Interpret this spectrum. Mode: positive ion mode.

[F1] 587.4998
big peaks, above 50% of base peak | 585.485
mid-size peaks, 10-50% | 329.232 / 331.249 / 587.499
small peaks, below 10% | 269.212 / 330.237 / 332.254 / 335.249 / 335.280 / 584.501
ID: Candidate ion formulas, none certain: C33H67N2O6+ (score 0.25, explains 44%). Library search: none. Eluted at 11.2 min.

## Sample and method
Source: Sarcophyton glaucum
Acquired on: maXis
Study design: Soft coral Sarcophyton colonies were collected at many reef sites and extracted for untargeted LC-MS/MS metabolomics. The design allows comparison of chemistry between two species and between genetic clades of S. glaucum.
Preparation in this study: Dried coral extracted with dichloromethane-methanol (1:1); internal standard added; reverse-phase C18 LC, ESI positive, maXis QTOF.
This injection: method: C18 reverse phase, ESI positive, maXis; genotype: clade F; latitude and longitude as deposited: 7.27 N, 134.53 E; extract: dichloromethane-methanol (1:1); material: soft coral tissue, dried
Study: Sarcophyton coral samples from Palau
Keywords: coral
Accession: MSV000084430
